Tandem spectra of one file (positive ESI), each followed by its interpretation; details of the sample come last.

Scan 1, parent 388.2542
45.034 999 C2H5O+
133.086 922 C6H13O3+
89.059 656 C4H9O2+
45.044 464
100.113 233
59.061 149
115.056 99
371.224 90
229.188 87
135.101 67 C6H15O3+
344.293 35
ID: Ion formula probably C16H38NO9+. This spectrum alone may not be enough to confirm it. Retention 7193 s.
Chance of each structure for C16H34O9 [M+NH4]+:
- Octaethylene glycol, OCCOCCOCCOCCOCCOCCOCCOCCO: 0.29
- other: 0.71

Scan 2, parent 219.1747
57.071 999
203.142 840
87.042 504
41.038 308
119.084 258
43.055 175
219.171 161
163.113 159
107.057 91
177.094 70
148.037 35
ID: Ion formula probably C15H23O+. This spectrum alone may not be enough to confirm it. Retention 7144 s.

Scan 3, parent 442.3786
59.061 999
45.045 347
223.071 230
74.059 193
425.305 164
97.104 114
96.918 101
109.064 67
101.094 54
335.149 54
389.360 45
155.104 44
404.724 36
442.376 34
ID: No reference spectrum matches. Tentative formulas, best first: C28H48N3O+ (49% of fragment height). Fragments with one fitting formula: 74.059 C3H8NO+, 59.061 C2H7N2+. Retention 7144 s.

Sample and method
Organism or sample type: Homo sapiens
Acquired on: 6545 Q-TOF LC/MS
Dose: 10 uL injection
Project: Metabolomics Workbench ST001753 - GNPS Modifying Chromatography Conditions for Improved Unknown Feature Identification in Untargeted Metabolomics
